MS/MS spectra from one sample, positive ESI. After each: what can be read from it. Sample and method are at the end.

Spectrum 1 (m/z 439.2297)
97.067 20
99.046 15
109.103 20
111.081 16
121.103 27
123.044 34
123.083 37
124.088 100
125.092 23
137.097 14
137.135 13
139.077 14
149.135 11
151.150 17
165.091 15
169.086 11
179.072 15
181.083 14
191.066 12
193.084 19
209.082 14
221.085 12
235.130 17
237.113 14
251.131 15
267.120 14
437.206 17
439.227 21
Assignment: Small ions: 149.135 C11H17+, 137.135 C10H17+, 121.103 C9H13+. RT 11.9 min.

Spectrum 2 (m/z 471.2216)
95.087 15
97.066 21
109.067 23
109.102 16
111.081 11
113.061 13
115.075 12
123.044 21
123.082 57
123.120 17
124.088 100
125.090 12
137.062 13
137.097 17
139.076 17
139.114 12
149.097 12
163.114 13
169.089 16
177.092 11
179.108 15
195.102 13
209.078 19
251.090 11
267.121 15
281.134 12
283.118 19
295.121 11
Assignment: Candidate ion formulas, none certain: C30H31O5+ (95% of fragment height). Small ions: 123.120 C9H15+, 95.087 C7H11+. RT 11.9 min.

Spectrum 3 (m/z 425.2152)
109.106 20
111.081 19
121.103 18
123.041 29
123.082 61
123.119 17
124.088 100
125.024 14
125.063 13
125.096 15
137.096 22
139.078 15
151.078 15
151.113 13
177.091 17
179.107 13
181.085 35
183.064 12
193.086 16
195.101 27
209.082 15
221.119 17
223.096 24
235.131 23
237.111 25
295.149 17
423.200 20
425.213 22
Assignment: Tentative composition C20H34NaO8+. The call may need more than this one scan. RT 12.0 min.
Fragment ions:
  235.131: C12H20NaO3+
  223.096: C10H16NaO4+
  183.064: C7H12NaO4+
  181.085: C8H14NaO3+
  151.078: C9H11O2+
  139.078: C8H11O2+
  125.063: C7H9O2+
  123.119: C9H15+
  121.103: C9H13+

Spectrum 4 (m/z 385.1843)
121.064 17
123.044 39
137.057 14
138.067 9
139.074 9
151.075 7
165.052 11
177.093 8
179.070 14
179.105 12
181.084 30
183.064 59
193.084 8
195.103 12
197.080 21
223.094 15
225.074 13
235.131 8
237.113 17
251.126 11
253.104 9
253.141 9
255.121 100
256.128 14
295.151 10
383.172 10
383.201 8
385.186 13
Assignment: Tentative composition C17H30NaO8+. RT 12.4 min.
Fragment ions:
  385.186: precursor
  253.141: C12H22NaO4+
  253.104: C11H18NaO5+
  251.126: C12H20NaO4+
  235.131: C12H20NaO3+
  225.074: C9H14NaO5+
  223.094: C10H16NaO4+
  193.084: C9H14NaO3+
  183.064: C7H12NaO4+
  181.084: C8H14NaO3+
  177.093: C11H13O2+
  165.052: C7H10NaO3+
  139.074: C6H12NaO2+
  121.064: C6H10NaO+

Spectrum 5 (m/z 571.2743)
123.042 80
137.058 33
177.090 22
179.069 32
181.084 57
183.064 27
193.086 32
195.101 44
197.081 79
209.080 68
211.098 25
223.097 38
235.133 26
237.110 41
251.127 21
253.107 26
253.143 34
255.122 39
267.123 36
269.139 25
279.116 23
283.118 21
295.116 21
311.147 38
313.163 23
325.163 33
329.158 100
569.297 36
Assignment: Candidate ion formulas, none certain: C26H44NaO12+ (95% of fragment height). RT 12.5 min.

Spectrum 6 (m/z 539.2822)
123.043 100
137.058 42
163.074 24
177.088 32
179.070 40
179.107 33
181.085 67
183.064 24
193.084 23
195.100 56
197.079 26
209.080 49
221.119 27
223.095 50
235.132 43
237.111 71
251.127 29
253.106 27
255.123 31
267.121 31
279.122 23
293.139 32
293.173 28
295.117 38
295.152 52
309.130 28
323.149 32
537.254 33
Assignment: Candidate ion formulas, none certain: C27H43N2O7S+ (96% of fragment height). RT 12.6 min.

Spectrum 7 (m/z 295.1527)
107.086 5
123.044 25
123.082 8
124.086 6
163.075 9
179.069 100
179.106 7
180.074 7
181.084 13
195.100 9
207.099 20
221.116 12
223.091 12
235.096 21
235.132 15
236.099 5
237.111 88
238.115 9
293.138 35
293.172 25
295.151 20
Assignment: Tentative composition C14H24NaO5+. RT 12.6 min.
Fragment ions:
  235.132: C12H20NaO3+ (C2H4O2 lost)
  235.096: C11H16NaO4+ (C3H8O lost)
  221.116: C11H18NaO3+ (C3H6O2 lost)
  207.099: C10H16NaO3+ (C4H8O2 lost)
  181.084: C8H14NaO3+
  163.075: C8H12NaO2+

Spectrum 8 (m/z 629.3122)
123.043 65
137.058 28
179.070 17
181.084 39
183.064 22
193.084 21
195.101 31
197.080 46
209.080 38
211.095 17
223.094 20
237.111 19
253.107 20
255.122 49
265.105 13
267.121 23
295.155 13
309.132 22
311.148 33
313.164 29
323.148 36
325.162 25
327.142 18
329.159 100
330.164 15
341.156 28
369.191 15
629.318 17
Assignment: Candidate ion formulas, none certain: C36H46NaO8+ (100% of fragment height). RT 12.7 min.

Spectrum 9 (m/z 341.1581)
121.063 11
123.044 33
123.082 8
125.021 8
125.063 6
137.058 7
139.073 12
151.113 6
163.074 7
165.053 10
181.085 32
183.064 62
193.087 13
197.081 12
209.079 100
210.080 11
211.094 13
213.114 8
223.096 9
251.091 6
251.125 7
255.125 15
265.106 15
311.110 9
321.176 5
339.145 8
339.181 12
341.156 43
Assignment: Tentative composition C15H26NaO7+. The call may need more than this one scan. RT 12.8 min.
Fragment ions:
  311.110: C13H20NaO7+ (C2H6 lost)
  265.106: C12H18NaO5+ (C3H8O2 lost)
  251.125: C12H20NaO4+ (C3H6O3 lost)
  251.091: C11H16NaO5+ (C4H10O2 lost)
  211.094: C9H16NaO4+
  193.087: C9H14NaO3+
  183.064: C7H12NaO4+
  181.085: C8H14NaO3+
  165.053: C7H10NaO3+
  163.074: C8H12NaO2+
  151.113: C10H15O+
  139.073: C6H12NaO2+
  125.021: C4H6NaO3+
  121.063: C6H10NaO+

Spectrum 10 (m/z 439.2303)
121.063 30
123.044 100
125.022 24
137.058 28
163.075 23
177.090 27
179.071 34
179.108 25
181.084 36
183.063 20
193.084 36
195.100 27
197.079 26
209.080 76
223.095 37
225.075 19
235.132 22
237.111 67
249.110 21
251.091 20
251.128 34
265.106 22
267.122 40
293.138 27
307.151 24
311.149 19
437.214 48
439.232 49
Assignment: Candidate ion formulas, none certain: C21H36NaO8+ (100% of fragment height). RT 12.8 min.

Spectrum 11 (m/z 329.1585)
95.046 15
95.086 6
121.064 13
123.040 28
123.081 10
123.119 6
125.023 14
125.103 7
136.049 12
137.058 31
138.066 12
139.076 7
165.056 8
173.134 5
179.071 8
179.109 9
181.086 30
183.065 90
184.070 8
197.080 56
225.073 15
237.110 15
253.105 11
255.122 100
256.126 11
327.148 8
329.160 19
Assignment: Candidate ion formulas, none certain: C14H26NaO7+ (90% of fragment height). Small ions: 123.119 C9H15+. RT 12.9 min.

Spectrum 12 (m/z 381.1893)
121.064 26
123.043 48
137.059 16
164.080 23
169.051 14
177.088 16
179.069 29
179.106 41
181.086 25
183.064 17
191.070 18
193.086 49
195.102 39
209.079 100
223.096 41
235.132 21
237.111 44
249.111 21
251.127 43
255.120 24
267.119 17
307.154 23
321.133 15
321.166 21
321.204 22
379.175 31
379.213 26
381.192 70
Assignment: Candidate ion formulas, none certain: C18H30NaO7+ (87% of fragment height). Losses from the precursor: C6H10O4 to 235.132. RT 12.9 min.

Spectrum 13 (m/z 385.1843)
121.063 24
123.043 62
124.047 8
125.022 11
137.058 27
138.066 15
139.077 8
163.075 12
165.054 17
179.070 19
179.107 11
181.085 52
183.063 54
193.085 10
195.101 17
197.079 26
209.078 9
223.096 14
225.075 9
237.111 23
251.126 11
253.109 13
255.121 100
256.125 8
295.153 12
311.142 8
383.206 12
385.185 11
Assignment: Tentative composition C17H30NaO8+. RT 13.0 min.
Fragment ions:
  385.185: precursor
  295.153: C14H24NaO5+ (C3H6O3 lost)
  253.109: C11H18NaO5+
  251.126: C12H20NaO4+
  225.075: C9H14NaO5+
  223.096: C10H16NaO4+
  193.085: C9H14NaO3+
  183.063: C7H12NaO4+
  181.085: C8H14NaO3+
  139.077: C8H11O2+
  125.022: C4H6NaO3+
  121.063: C6H10NaO+

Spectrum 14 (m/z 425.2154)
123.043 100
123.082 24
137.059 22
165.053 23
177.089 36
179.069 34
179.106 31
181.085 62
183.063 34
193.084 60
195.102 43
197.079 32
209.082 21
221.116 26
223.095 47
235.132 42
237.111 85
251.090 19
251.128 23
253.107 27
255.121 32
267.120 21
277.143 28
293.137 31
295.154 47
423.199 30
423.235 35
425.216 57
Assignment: Ion C20H34NaO8+, likely [M+Na]+ of C20H34O8; structure open. A better scan would help confirm this. RT 13.1 min.
Fragment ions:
  425.216: precursor
  293.137: C14H22NaO5+
  277.143: C14H22NaO4+
  267.120: C12H20NaO5+
  251.090: C11H16NaO5+
  235.132: C12H20NaO3+
  223.095: C10H16NaO4+
  221.116: C11H18NaO3+
  193.084: C9H14NaO3+
  183.063: C7H12NaO4+
  181.085: C8H14NaO3+
  177.089: C9H14NaO2+
  165.053: C7H10NaO3+

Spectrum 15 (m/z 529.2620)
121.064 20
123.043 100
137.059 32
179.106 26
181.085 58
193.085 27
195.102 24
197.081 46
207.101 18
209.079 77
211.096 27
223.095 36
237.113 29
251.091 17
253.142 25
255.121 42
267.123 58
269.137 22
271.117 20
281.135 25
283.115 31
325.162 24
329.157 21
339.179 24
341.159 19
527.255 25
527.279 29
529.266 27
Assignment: Candidate ion formulas, none certain: C24H42NaO11+ (96% of fragment height). RT 13.1 min.

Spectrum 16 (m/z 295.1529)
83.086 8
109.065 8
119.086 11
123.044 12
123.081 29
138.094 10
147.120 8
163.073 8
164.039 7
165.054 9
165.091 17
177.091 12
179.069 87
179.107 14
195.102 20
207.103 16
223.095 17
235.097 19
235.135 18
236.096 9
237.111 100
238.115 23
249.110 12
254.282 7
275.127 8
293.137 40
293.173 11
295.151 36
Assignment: Tentative composition C14H24NaO5+. RT 13.1 min.
Fragment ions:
  295.151: precursor
  249.110: C12H18NaO4+ (C2H6O lost)
  235.097: C11H16NaO4+ (C3H8O lost)
  223.095: C10H16NaO4+ (C4H8O lost)
  165.054: C7H10NaO3+
  163.073: C8H12NaO2+
  147.120: C11H15+
  83.086: C6H11+

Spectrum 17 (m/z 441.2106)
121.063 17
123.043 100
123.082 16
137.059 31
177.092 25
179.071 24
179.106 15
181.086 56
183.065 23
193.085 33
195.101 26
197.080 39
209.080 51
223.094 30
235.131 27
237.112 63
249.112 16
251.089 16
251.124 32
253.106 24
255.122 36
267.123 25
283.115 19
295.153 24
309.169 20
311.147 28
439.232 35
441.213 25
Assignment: Losses from the precursor: C5H8O4 to 309.169, C6H10O4 to 295.153. RT 13.1 min.

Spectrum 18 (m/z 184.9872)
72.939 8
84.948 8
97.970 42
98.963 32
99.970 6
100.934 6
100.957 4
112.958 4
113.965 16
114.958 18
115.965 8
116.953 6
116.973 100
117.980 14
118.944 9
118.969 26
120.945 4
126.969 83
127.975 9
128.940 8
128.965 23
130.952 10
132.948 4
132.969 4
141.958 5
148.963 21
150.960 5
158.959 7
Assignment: Reads as inorganic or metal-containing ion. RT 13.2 min.

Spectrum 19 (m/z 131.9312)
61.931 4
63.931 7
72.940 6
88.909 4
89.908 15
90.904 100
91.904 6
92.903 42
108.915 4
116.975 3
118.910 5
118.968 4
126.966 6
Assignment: Reads as inorganic or metal-containing ion. RT 13.2 min.

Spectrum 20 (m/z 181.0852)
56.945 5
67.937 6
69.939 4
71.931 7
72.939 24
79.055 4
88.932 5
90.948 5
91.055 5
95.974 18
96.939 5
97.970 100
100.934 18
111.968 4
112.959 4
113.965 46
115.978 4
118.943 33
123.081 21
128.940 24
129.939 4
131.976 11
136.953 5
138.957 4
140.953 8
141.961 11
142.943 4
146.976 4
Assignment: Reads as inorganic or metal-containing ion. RT 13.4 min.

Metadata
Organism listed for the study: Homo sapiens
Mass spectrometer: maXis II
Material: cowpea
Food description: DAGBANTUYA
Data set: Foodomics - Workshop Dataset
Tags: Foodomics
